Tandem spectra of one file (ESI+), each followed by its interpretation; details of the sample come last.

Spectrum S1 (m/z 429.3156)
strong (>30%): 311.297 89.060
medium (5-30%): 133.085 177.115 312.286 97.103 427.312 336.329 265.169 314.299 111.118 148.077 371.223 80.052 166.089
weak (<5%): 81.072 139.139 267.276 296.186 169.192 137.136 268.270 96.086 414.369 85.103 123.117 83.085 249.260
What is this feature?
Fragments with one fitting formula: 111.118 C8H15+, 89.060 C4H9O2+. Eluted at 7.9 min.

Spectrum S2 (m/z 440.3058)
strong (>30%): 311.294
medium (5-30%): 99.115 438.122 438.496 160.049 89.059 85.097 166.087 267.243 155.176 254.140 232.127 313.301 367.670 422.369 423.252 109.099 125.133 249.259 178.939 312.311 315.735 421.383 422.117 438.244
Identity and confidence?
Fragments with one fitting formula: 125.133 C9H17+, 89.059 C4H9O2+. Eluted at 8.0 min.

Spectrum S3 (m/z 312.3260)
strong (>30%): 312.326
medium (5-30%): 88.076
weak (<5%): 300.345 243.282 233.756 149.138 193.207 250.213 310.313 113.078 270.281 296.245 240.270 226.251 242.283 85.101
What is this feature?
Tentative composition C20H42NO+. Eluted at 8.0 min.

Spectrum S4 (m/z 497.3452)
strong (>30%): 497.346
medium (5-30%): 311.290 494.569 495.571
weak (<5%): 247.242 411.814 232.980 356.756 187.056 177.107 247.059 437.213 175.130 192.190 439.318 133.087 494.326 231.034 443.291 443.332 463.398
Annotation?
Tentative composition C26H50NaO7+. This ion alone may not settle the call. Eluted at 8.0 min.

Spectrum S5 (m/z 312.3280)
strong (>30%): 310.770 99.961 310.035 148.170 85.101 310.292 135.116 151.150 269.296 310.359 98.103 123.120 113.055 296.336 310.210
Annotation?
Tentative composition C20H42NO+. A better scan would help confirm this. Eluted at 8.1 min.

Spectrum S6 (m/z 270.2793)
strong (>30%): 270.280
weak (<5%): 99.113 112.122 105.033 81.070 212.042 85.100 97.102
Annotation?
Tentative composition C17H36NO+. Eluted at 8.1 min.

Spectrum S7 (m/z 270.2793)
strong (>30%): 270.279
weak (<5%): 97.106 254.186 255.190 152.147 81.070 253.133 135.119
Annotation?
Tentative composition C17H36NO+. A better scan would help confirm this. Eluted at 8.1 min.

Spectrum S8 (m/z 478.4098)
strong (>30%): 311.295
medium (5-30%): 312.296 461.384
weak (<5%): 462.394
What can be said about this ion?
The ion is C26H56NO6+. Much of the strong signal is not assigned to this ion. Eluted at 8.1 min.

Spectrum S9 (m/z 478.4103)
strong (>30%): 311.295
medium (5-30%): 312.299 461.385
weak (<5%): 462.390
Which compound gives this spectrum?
The ion is C26H56NO6+. Much of the strong signal is not assigned to this ion. Eluted at 8.1 min.

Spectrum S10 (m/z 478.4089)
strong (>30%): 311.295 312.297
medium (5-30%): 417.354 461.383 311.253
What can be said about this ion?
The ion is C26H56NO6+. Much of the strong signal is not assigned to this ion. Eluted at 8.2 min.

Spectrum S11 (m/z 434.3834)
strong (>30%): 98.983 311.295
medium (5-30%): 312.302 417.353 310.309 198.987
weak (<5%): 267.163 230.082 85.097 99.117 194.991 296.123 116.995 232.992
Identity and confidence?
The ion is C24H52NO5+. Much of the strong signal is not assigned to this ion. Eluted at 8.2 min.

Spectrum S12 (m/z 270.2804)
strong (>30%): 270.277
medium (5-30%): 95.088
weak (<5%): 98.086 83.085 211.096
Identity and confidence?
The ion is C17H36NO+. A better scan would help confirm this. Eluted at 8.2 min.

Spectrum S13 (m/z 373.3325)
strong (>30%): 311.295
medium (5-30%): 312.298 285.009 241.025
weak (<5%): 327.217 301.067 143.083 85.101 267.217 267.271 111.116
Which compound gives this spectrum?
Likely formula C22H44O4 ([M+H]+, ion C22H45O4+). A better scan would help confirm this. Eluted at 8.2 min.
Ranked candidates for C22H44O4 [M+H]+: 2-(2-hydroxyethoxy)ethyl octadecanoate, CCCCCCCCCCCCCCCCCC(=O)OCCOCCO, p=31%; 2-(2-hydroxyethoxy)ethyl 16-methylheptadecanoate, CC(C)CCCCCCCCCCCCCCC(=O)OCCOCCO, p=6%; 2-(2-hydroxyethoxy)ethyl 2-octyldecanoate, CCCCCCCCC(CCCCCCCC)C(=O)OCCOCCO, p=5%; something else, p=58%
Assigned peaks: 311.295 = C20H39O2+

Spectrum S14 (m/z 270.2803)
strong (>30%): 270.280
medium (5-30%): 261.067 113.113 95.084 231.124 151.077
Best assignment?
Tentative composition C17H36NO+. A better scan would help confirm this. Eluted at 8.2 min.

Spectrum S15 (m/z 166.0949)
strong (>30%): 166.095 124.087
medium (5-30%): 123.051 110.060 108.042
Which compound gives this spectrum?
Likely formula C6H13N3O ([M+Na]+, ion C6H13N3NaO+). Eluted at 8.3 min.
Assigned peaks: 166.095 = C6H13N3NaO+ (precursor); 124.087 = C6H10N3+; 110.060 = C6H8NO+; 108.042 = C4H7NNaO+

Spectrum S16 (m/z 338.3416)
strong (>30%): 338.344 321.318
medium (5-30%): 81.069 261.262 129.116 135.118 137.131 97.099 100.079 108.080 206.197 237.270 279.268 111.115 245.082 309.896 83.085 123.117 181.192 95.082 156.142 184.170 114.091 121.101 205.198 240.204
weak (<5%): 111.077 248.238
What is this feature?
Losses from the precursor: C3H9N to 279.268. Fragments with one fitting formula: 123.117 C9H15+, 121.101 C9H13+, 108.080 C7H10N+, 83.085 C6H11+, 81.069 C6H9+. Eluted at 8.3 min.

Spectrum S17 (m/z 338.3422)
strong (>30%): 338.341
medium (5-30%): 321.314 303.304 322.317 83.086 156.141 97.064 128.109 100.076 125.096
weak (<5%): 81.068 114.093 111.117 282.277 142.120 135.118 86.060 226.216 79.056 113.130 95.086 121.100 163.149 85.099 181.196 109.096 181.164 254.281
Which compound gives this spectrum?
Tentatively the lipid FA 22:1 amide (C22H43NO, [M+H]+). Eluted at 8.3 min.
Assigned peaks: 338.341 = C22H44NO+ (precursor); 321.314 = C22H41O+; 303.304 = C22H39+; 282.277 = C18H36NO+; 226.216 = C14H28NO+; 181.196 = C13H25+; 125.096 = C8H13O+; 121.100 = C9H13+; 111.117 = C8H15+; 100.076 = C5H10NO+; 97.064 = C6H9O+; 95.086 = C7H11+; 86.060 = C4H8NO+; 83.086 = C6H11+

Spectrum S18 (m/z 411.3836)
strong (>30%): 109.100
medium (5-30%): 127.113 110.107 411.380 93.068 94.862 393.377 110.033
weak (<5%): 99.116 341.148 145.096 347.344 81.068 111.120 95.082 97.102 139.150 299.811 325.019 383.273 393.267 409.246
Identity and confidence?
The ion is C26H51O3+. A better scan would help confirm this. Eluted at 8.4 min.
Ranked candidates for C26H50O3 [M+H]+: 4-(oxolan-2-yl)butan-2-yl octadecanoate, CCCCCCCCCCCCCCCCCC(=O)OC(C)CCC1CCCO1, p=12%; something else, p=88%
Assigned peaks: 411.380 = C26H51O3+ (precursor); 127.113 = C8H15O+; 109.100 = C8H13+; 99.116 = C7H15+

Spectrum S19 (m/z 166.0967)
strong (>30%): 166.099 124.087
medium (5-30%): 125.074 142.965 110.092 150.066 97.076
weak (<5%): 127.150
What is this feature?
Tentative formulas, best first: C8H12N3O+ (55% of fragment height). Losses from the precursor: C2H2O to 124.087. Fragments with one fitting formula: 97.076 C5H9N2+. Eluted at 8.4 min.

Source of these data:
Sample origin: Homo sapiens
Instrument: maXis
Study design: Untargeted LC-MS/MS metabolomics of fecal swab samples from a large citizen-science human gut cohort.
Clinical group: healthy
Extract: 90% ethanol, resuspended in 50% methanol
Material: feces
Title: AmericanGut3K dataset
Tags: Fecal
MassIVE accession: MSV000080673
